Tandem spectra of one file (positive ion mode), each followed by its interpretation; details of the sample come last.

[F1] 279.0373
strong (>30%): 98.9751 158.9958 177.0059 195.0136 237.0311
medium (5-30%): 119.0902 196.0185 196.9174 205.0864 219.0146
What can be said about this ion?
Precursor loses C2H4O2 to 219.0146, C6H12O6 to 98.9751. Eluted at 2.4 min.

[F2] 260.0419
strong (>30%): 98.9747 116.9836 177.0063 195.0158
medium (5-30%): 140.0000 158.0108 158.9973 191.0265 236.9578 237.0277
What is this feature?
Likely calcium adduct ion: CaC8H14NO6+. Confidence 0.95. Eluted at 2.4 min.

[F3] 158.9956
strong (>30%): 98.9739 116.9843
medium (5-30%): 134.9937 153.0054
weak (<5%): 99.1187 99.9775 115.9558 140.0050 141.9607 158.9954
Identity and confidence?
Likely inorganic or metal-containing ion. Confidence 0.80. Eluted at 2.4 min.

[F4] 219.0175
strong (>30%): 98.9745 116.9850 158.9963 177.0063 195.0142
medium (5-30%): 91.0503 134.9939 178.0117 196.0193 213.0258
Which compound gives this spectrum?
Likely metal adduct ion. Confidence 0.79. Eluted at 2.4 min.

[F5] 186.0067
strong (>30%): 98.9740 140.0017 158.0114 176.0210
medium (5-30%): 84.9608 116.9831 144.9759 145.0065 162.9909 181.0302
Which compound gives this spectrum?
Likely calcium adduct ion: CaC6H7N2ONa+. Confidence 0.91. Eluted at 2.4 min.

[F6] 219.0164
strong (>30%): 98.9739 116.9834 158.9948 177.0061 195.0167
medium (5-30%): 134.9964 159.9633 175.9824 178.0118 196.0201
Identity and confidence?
Likely metal adduct ion. Confidence 0.79. Eluted at 2.4 min.

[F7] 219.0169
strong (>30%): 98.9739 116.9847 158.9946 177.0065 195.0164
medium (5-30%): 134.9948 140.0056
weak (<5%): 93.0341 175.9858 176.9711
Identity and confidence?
Likely metal adduct ion. Confidence 0.79. Eluted at 2.5 min.

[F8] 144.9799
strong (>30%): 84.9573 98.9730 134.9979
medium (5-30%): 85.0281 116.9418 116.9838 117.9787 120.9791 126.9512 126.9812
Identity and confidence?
Likely inorganic or metal-containing ion. Confidence 0.80. Eluted at 2.5 min.

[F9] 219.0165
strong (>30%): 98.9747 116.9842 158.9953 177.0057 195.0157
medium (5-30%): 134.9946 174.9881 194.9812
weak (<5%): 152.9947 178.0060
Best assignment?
Likely metal adduct ion. Confidence 0.79. Eluted at 2.5 min.

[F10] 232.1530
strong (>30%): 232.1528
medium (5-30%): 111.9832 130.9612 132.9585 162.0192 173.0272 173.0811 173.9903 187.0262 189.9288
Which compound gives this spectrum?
Best ion formula, uncertain: C11H22NO4+. This scan alone may not settle the call. Eluted at 2.6 min.

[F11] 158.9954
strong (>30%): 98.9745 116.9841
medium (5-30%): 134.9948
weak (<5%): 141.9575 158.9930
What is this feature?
Likely inorganic or metal-containing ion. Confidence 0.80. Eluted at 2.6 min.

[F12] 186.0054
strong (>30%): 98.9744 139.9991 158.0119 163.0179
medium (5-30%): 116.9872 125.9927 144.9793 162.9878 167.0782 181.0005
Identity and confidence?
Likely calcium adduct ion: CaC6H7N2ONa+. Confidence 0.91. Eluted at 2.6 min.

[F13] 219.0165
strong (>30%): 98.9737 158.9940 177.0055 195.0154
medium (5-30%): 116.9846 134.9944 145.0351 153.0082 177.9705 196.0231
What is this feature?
Likely metal adduct ion. Confidence 0.79. Eluted at 2.6 min.

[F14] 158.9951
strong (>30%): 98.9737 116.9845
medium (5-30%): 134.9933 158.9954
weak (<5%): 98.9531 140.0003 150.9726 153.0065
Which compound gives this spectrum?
Likely inorganic or metal-containing ion. Confidence 0.80. Eluted at 2.6 min.

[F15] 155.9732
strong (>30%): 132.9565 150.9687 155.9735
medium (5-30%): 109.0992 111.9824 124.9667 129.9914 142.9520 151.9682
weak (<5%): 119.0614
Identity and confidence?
Likely inorganic or metal-containing ion. Confidence 0.80. Eluted at 2.6 min.

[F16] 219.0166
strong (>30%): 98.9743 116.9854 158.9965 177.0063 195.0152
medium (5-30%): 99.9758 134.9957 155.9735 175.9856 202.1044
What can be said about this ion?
Likely metal adduct ion. Confidence 0.79. Eluted at 2.6 min.

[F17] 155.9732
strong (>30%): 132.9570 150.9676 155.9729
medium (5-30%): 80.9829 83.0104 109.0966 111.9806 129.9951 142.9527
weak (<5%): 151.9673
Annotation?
Likely inorganic or metal-containing ion. Confidence 0.80. Eluted at 2.7 min.

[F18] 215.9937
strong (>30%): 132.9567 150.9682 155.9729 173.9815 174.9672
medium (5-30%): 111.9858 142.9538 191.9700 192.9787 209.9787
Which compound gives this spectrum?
Likely inorganic or metal-containing ion. Confidence 0.80. Eluted at 2.7 min.

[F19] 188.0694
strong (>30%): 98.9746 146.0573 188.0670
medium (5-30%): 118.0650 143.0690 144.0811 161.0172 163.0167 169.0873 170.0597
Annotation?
Precursor loses C2H2O to 146.0573. Eluted at 2.7 min.

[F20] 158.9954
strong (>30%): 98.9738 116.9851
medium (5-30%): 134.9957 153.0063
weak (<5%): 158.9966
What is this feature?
Likely inorganic or metal-containing ion. Confidence 0.80. Eluted at 2.7 min.

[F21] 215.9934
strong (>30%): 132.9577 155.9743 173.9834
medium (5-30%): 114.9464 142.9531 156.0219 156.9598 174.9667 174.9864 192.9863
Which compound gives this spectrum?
Likely inorganic or metal-containing ion. Confidence 0.80. Eluted at 2.7 min.

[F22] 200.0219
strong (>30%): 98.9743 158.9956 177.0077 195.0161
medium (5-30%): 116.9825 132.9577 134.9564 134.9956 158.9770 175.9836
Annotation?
Likely calcium adduct ion: CaC6H10NO4+. Confidence 0.97. Eluted at 2.7 min.

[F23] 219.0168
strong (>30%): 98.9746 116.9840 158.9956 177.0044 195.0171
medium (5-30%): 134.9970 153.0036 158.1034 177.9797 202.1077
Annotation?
Likely metal adduct ion. Confidence 0.79. Eluted at 2.7 min.

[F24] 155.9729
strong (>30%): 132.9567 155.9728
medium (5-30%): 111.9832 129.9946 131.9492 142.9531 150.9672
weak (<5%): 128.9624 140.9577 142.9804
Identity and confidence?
Likely inorganic or metal-containing ion. Confidence 0.80. Eluted at 2.7 min.

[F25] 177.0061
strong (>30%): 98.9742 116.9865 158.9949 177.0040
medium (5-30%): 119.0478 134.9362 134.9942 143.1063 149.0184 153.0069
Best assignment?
Likely inorganic or metal-containing ion. Confidence 0.80. Eluted at 2.7 min.

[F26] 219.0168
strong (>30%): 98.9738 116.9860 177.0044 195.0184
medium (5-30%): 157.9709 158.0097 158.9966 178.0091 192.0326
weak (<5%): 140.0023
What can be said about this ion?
Likely metal adduct ion. Confidence 0.79. Eluted at 2.7 min.

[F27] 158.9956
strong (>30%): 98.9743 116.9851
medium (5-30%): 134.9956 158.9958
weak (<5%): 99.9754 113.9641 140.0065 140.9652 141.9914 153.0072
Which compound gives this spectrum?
Likely inorganic or metal-containing ion. Confidence 0.80. Eluted at 2.7 min.

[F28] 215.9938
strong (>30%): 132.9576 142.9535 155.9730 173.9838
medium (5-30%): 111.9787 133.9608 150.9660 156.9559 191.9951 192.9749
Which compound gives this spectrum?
Likely inorganic or metal-containing ion. Confidence 0.80. Eluted at 2.7 min.

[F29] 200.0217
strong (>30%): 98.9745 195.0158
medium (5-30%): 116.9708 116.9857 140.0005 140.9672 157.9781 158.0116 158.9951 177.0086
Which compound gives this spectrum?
Likely calcium adduct ion: CaC6H10NO4+. Confidence 0.97. Eluted at 2.7 min.

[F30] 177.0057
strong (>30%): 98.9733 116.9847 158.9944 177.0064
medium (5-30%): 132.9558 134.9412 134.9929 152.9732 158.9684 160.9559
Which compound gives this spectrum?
Likely inorganic or metal-containing ion. Confidence 0.80. Eluted at 2.7 min.

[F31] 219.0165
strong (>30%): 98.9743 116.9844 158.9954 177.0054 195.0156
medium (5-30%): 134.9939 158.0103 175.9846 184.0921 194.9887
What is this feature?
Likely metal adduct ion. Confidence 0.79. Eluted at 2.7 min.

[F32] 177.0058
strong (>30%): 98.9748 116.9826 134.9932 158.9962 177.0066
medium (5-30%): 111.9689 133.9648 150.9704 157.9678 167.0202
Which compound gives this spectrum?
Likely inorganic or metal-containing ion. Confidence 0.80. Eluted at 2.7 min.

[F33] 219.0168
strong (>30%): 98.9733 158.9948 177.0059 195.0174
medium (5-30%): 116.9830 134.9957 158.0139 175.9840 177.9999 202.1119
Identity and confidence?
Likely metal adduct ion. Confidence 0.79. Eluted at 2.7 min.

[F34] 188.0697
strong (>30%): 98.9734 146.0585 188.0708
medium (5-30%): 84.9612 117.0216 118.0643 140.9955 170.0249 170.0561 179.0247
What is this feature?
Ion formula C11H10NO2+; adduct and structure open. Eluted at 2.7 min.

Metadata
Organism or sample type: Mus musculus
Acquired on: Bruker impact HD (Q-TOF)
Study design: Untargeted metabolomics of maternal and fetal samples from mice at embryonic day 15.5 in a maternal immune stimulation (MIA) pregnancy model.
Run details: time: embryonic day 15.5
Data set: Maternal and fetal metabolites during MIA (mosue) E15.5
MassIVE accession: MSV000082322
